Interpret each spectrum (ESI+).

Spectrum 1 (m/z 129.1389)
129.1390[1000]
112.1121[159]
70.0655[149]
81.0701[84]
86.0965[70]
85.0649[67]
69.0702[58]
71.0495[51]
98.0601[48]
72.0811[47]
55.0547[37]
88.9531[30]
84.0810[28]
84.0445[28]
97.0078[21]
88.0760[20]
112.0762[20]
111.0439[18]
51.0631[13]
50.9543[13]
C7H17N2+; most likely C7H16N2 as [M+H]+. No structure assigned. Estimated probability 0.87. Observed at 54 s.
Peaks:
55.0547 = C4H7+ loss of C3H10N2
69.0702 = C5H9+ loss of C2H8N2
70.0655 = C4H8N+ loss of C3H9N
72.0811 = C4H10N+ loss of C3H7N
84.0810 = C5H10N+ loss of C2H7N
86.0965 = C5H12N+ loss of C2H5N
112.1121 = C7H14N+ loss of NH3
129.1390 = precursor

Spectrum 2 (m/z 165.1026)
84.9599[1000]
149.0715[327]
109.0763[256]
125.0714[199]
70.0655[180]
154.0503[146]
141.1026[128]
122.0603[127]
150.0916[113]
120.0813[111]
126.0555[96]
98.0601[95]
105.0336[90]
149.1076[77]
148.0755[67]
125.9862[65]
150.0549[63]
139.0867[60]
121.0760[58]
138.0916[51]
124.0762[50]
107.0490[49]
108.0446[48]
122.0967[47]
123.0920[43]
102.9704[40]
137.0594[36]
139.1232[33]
Best ion formula, uncertain: C9H13N2O+. Observed at 55 s.

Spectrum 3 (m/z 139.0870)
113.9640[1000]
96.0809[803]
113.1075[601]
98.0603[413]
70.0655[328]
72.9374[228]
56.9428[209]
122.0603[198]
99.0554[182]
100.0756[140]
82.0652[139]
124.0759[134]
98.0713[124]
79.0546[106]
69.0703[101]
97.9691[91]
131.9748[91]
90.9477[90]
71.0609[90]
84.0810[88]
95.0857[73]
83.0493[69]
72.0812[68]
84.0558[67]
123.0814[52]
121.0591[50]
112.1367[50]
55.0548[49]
Best ion formula, uncertain: C7H11N2O+. Estimated probability 0.54. Observed at 55 s.
Peaks:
55.0548 = C4H7+ loss of C3H4N2O
69.0703 = C5H9+ loss of C2H2N2O
70.0655 = C4H8N+ loss of C3H3NO
71.0609 = C3H7N2+ loss of C4H4O
72.0812 = C4H10N+ loss of C3HNO
79.0546 = C6H7+ loss of CH4N2O
82.0652 = C5H8N+ loss of C2H3NO
83.0493 = C5H7O+ loss of C2H4N2
84.0810 = C5H10N+ loss of C2HNO
96.0809 = C6H10N+ loss of HNCO
98.0603 = C5H8NO+ loss of C2H3N
99.0554 = C4H7N2O+ loss of C3H4
100.0756 = C5H10NO+ loss of C2HN
122.0603 = C7H8NO+ loss of NH3

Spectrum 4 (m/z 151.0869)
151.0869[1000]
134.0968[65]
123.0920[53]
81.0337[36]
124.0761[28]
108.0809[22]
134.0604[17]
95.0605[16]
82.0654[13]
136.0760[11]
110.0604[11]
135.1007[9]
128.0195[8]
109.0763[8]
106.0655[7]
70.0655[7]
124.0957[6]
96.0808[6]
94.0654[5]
C8H11N2O+; most likely C8H10N2O as [M+H]+. No structure assigned. Estimated probability 0.85. Observed at 56 s.
Peaks:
70.0655 = C4H8N+ loss of C4H3NO
81.0337 = C5H5O+ loss of C3H6N2
82.0654 = C5H8N+ loss of C3H3NO
94.0654 = C6H8N+ loss of C2H3NO
95.0605 = C5H7N2+ loss of C3H4O
96.0808 = C6H10N+ loss of C2HNO
106.0655 = C7H8N+ loss of CH3NO
108.0809 = C7H10N+ loss of HNCO
109.0763 = C6H9N2+ loss of C2H2O
110.0604 = C6H8NO+ loss of C2H3N
123.0920 = C7H11N2+ loss of CO
124.0761 = C7H10NO+ loss of HCN
134.0604 = C8H8NO+ loss of NH3
151.0869 = precursor

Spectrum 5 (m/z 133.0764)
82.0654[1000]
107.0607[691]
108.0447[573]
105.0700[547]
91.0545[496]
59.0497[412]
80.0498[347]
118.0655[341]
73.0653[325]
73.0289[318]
Best ion formula, uncertain: C8H9N2+. Observed at 56 s.

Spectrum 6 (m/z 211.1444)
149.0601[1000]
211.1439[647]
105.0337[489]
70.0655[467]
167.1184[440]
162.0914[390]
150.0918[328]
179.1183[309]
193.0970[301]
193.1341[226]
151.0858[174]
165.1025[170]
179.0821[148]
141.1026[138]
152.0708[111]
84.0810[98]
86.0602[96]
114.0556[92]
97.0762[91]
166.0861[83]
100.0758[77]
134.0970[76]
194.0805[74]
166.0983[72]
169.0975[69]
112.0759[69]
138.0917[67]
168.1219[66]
Best ion formula, uncertain: C11H19N2O2+. Estimated probability 0.81. Observed at 57 s.
Peaks:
70.0655 = C4H8N+
84.0810 = C5H10N+
86.0602 = C4H8NO+
97.0762 = C5H9N2+
100.0758 = C5H10NO+
105.0337 = C7H5O+
112.0759 = C6H10NO+ loss of C5H9NO
114.0556 = C5H8NO2+ loss of C6H11N
134.0970 = C9H12N+ loss of C2H7NO2
138.0917 = C8H12NO+ loss of C3H7NO
141.1026 = C7H13N2O+ loss of C4H6O
150.0918 = C9H12NO+ loss of C2H7NO
152.0708 = C8H10NO2+ loss of C3H9N
162.0914 = C10H12NO+ loss of CH7NO
165.1025 = C9H13N2O+ loss of C2H6O
166.0861 = C9H12NO2+ loss of C2H7N
167.1184 = C9H15N2O+ loss of C2H4O
169.0975 = C8H13N2O2+ loss of C3H6
179.1183 = C10H15N2O+ loss of CH4O
193.1341 = C11H17N2O+ loss of H2O
211.1439 = precursor

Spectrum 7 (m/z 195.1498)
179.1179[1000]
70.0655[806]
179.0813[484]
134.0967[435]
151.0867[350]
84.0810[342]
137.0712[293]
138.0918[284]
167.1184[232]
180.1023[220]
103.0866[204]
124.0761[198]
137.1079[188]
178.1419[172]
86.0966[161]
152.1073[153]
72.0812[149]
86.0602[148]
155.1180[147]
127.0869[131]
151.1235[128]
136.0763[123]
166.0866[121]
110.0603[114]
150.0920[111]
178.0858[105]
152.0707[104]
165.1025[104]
Best ion formula, uncertain: C11H19N2O+. Estimated probability 0.72. Observed at 57 s.
Peaks:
70.0655 = C4H8N+
72.0812 = C4H10N+
84.0810 = C5H10N+
86.0602 = C4H8NO+
86.0966 = C5H12N+
103.0866 = C4H11N2O+ loss of C7H8
110.0603 = C6H8NO+ loss of C5H11N
124.0761 = C7H10NO+ loss of C4H9N
127.0869 = C6H11N2O+ loss of C5H8
134.0967 = C9H12N+ loss of C2H7NO
136.0763 = C8H10NO+ loss of C3H9N
137.0712 = C7H9N2O+ loss of C4H10
137.1079 = C8H13N2+ loss of C3H6O
138.0918 = C8H12NO+ loss of C3H7N
150.0920 = C9H12NO+ loss of C2H7N
151.0867 = C8H11N2O+ loss of C3H8
151.1235 = C9H15N2+ loss of C2H4O
152.1073 = C9H14NO+ loss of C2H5N
155.1180 = C8H15N2O+ loss of C3H4
165.1025 = C9H13N2O+ loss of C2H6
167.1184 = C9H15N2O+ loss of C2H4
179.1179 = C10H15N2O+ loss of CH4

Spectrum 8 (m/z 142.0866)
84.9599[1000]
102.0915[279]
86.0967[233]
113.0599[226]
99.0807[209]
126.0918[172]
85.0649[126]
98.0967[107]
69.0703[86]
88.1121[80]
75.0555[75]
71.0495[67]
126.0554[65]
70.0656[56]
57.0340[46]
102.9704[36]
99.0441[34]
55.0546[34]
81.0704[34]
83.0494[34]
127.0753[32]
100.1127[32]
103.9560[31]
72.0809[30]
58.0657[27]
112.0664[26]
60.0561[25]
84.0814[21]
Best ion formula, uncertain: C7H12NO2+. Estimated probability 0.72. Observed at 57 s.
Peaks:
57.0340 = C3H5O+ loss of C4H7NO
69.0703 = C5H9+ loss of C2H3NO2
70.0656 = C4H8N+ loss of C3H4O2
71.0495 = C4H7O+ loss of C3H5NO
85.0649 = C5H9O+ loss of C2H3NO
86.0967 = C5H12N+ loss of C2O2
98.0967 = C6H12N+ loss of CO2
99.0807 = C6H11O+ loss of HNCO
113.0599 = C6H9O2+ loss of CH3N
126.0554 = C6H8NO2+ loss of CH4

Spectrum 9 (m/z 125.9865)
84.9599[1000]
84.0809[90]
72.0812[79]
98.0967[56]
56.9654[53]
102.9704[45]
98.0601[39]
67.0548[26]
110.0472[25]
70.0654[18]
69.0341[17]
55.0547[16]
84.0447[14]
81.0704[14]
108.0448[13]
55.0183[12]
Probably not a sample metabolite as such: calcium adduct ion, CaC3H4NO2+. Estimated probability 0.65. Observed at 57 s.

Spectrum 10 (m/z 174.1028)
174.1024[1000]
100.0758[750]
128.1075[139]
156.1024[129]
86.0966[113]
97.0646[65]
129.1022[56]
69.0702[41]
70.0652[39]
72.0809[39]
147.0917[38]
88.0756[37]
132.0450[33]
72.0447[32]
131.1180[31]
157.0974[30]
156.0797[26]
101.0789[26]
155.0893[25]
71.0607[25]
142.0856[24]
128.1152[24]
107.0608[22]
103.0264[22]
Best ion formula, uncertain: C10H12N3+. This ion alone may not settle the call. Observed at 57 s.

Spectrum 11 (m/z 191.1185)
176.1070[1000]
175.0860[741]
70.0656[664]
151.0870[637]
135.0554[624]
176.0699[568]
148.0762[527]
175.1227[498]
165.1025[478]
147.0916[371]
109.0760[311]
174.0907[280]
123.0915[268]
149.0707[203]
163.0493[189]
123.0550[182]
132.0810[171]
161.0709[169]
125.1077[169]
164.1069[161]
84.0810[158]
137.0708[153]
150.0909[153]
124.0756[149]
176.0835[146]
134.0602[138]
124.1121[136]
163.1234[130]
Best ion formula, uncertain: C11H15N2O+. Estimated probability 0.72. Observed at 58 s.
Peaks:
70.0656 = C4H8N+
84.0810 = C5H10N+
109.0760 = C6H9N2+ loss of C5H6O
123.0550 = C6H7N2O+ loss of C5H8
123.0915 = C7H11N2+ loss of C4H4O
124.0756 = C7H10NO+ loss of C4H5N
124.1121 = C8H14N+ loss of C3HNO
125.1077 = C7H13N2+ loss of C4H2O
132.0810 = C9H10N+ loss of C2H5NO
134.0602 = C8H8NO+ loss of C3H7N
135.0554 = C7H7N2O+ loss of C4H8
137.0708 = C7H9N2O+ loss of C4H6
147.0916 = C9H11N2+ loss of C2H4O
148.0762 = C9H10NO+ loss of C2H5N
149.0707 = C8H9N2O+ loss of C3H6
150.0909 = C9H12NO+ loss of C2H3N
151.0870 = C8H11N2O+ loss of C3H4
161.0709 = C9H9N2O+ loss of C2H6
163.1234 = C10H15N2+ loss of CO
164.1069 = C10H14NO+ loss of HCN
165.1025 = C9H13N2O+ loss of C2H2

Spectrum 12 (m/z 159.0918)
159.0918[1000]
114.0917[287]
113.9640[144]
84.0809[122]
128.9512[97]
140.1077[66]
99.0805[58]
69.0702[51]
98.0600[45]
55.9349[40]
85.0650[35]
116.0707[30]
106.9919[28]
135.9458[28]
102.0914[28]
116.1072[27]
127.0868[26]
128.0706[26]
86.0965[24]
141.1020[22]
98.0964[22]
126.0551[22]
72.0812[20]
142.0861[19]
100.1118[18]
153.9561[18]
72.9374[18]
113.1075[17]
Best ion formula, uncertain: C10H11N2+. This scan alone may not settle the call. Observed at 58 s.

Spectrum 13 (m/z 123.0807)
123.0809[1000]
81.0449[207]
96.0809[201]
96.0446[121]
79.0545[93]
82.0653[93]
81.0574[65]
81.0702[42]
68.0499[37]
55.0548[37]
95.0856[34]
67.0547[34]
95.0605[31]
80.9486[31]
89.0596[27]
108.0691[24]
Composition C8H11O+; not identified further. This scan alone may not settle the call. Observed at 58 s.

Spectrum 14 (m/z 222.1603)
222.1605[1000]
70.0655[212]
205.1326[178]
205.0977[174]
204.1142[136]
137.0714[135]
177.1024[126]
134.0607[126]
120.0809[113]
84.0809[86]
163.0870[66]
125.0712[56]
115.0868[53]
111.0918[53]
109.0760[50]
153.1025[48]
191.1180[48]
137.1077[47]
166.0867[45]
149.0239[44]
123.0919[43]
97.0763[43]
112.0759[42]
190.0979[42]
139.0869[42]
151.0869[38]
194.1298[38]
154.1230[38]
Best ion formula, uncertain: C12H20N3O+. This scan alone may not settle the call. Estimated probability 0.81. Observed at 59 s.
Peaks:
70.0655 = C4H8N+
84.0809 = C5H10N+
97.0763 = C5H9N2+
109.0760 = C6H9N2+
111.0918 = C6H11N2+
112.0759 = C6H10NO+
115.0868 = C5H11N2O+
120.0809 = C8H10N+
123.0919 = C7H11N2+ loss of C5H9NO
125.0712 = C6H9N2O+ loss of C6H11N
134.0607 = C8H8NO+ loss of C4H12N2
137.0714 = C7H9N2O+ loss of C5H11N
137.1077 = C8H13N2+ loss of C4H7NO
139.0869 = C7H11N2O+ loss of C5H9N
151.0869 = C8H11N2O+ loss of C4H9N
153.1025 = C8H13N2O+ loss of C4H7N
154.1230 = C9H16NO+ loss of C3H4N2
163.0870 = C9H11N2O+ loss of C3H9N
177.1024 = C10H13N2O+ loss of C2H7N
191.1180 = C11H15N2O+ loss of CH5N
194.1298 = C10H16N3O+ loss of C2H4
222.1605 = precursor

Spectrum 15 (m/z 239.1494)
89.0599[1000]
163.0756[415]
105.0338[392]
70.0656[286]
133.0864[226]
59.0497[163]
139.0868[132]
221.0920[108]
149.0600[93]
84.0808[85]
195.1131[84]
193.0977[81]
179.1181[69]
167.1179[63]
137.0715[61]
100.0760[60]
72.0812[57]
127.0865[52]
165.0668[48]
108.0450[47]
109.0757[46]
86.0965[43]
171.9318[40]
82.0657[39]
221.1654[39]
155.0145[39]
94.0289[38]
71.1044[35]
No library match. No formula scored well. By mass alone: 167.1179 C9H15N2O+, 139.0868 C7H11N2O+, 137.0715 C7H9N2O+, 133.0864 C6H13O3+, 127.0865 C6H11N2O+, 100.0760 C5H10NO+, 89.0599 C4H9O2+, 84.0808 C5H10N+, 72.0812 C4H10N+, 70.0656 C4H8N+, 59.0497 C3H7O+. Observed at 60 s.

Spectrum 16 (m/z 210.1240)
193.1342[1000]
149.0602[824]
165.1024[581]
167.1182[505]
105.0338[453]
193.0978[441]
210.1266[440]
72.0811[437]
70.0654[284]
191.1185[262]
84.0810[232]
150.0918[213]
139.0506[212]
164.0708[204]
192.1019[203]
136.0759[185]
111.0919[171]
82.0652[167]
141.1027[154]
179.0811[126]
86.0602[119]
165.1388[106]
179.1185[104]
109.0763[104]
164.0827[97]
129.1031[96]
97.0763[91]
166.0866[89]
Composition C10H16N3O2+; not identified further. Estimated probability 0.91. Observed at 62 s.
Peaks:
70.0654 = C4H8N+
72.0811 = C4H10N+
82.0652 = C5H8N+
84.0810 = C5H10N+
86.0602 = C4H8NO+
97.0763 = C5H9N2+
105.0338 = C7H5O+
109.0763 = C6H9N2+
111.0919 = C6H11N2+ loss of C4H5NO2
129.1031 = C6H13N2O+ loss of C4H3NO
136.0759 = C8H10NO+ loss of C2H6N2O
139.0506 = C6H7N2O2+ loss of C4H9N
141.1027 = C7H13N2O+ loss of C3H3NO
149.0602 = C9H9O2+ loss of CH7N3
150.0918 = C9H12NO+ loss of CH4N2O
164.0708 = C9H10NO2+ loss of CH6N2
164.0827 = C8H10N3O+ loss of C2H6O
165.1024 = C9H13N2O+ loss of CH3NO
166.0866 = C9H12NO2+ loss of CH4N2
167.1182 = C9H15N2O+ loss of HNCO
179.0811 = C9H11N2O2+ loss of CH5N
193.0978 = C10H13N2O2+ loss of NH3
210.1266 = precursor

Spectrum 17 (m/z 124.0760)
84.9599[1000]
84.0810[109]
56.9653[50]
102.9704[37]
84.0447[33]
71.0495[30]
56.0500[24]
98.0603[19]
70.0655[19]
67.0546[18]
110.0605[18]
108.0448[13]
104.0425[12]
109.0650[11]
Composition C7H10NO+; not identified further. This scan alone may not settle the call. Some main peaks are unassigned, so the spectrum may be mixed. Observed at 62 s.

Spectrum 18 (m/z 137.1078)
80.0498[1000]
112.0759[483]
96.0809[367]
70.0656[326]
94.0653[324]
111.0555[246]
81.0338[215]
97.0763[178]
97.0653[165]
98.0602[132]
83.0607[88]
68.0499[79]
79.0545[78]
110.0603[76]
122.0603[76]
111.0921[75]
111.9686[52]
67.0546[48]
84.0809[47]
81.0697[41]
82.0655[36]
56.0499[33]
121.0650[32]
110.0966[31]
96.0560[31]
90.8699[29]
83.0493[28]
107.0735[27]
Best ion formula, uncertain: C8H13N2+. Estimated probability 0.82. Observed at 62 s.
Peaks:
67.0546 = C5H7+ loss of C3H6N2
68.0499 = C4H6N+ loss of C4H7N
70.0656 = C4H8N+ loss of C4H5N
79.0545 = C6H7+ loss of C2H6N2
80.0498 = C5H6N+ loss of C3H7N
81.0697 = C6H9+ loss of C2H4N2
83.0607 = C4H7N2+ loss of C4H6
84.0809 = C5H10N+ loss of C3H3N
94.0653 = C6H8N+ loss of C2H5N
96.0809 = C6H10N+ loss of C2H3N
97.0763 = C5H9N2+ loss of C3H4
111.0921 = C6H11N2+ loss of C2H2

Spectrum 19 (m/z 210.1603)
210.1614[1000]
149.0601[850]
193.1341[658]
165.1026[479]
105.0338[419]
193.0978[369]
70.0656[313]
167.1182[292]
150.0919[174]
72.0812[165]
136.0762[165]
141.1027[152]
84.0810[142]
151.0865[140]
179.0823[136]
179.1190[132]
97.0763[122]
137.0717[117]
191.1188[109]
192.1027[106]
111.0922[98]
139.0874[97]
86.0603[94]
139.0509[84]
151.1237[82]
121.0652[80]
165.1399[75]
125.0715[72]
Composition C11H20N3O+; not identified further. This ion alone may not settle the call. Estimated probability 0.93. Observed at 63 s.
Peaks:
70.0656 = C4H8N+
72.0812 = C4H10N+
84.0810 = C5H10N+
86.0603 = C4H8NO+
97.0763 = C5H9N2+
105.0338 = C7H5O+
111.0922 = C6H11N2+ loss of C5H9NO
121.0652 = C8H9O+ loss of C3H11N3
125.0715 = C6H9N2O+ loss of C5H11N
136.0762 = C8H10NO+ loss of C3H10N2
137.0717 = C7H9N2O+ loss of C4H11N
139.0874 = C7H11N2O+ loss of C4H9N
141.1027 = C7H13N2O+ loss of C4H7N
150.0919 = C9H12NO+ loss of C2H8N2
151.0865 = C8H11N2O+ loss of C3H9N
151.1237 = C9H15N2+ loss of C2H5NO
165.1026 = C9H13N2O+ loss of C2H7N
165.1399 = C10H17N2+ loss of CH3NO
167.1182 = C9H15N2O+ loss of C2H5N
179.1190 = C10H15N2O+ loss of CH5N
193.1341 = C11H17N2O+ loss of NH3
210.1614 = precursor

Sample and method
Organism or sample type: Homo sapiens
Acquired on: Q Exactive
Preparation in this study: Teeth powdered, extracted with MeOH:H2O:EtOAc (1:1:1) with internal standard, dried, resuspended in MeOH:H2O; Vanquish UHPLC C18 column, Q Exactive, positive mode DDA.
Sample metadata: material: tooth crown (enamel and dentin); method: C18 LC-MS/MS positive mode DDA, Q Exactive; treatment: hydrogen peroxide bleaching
Dataset: phase 3 300 human teeth samples
Repository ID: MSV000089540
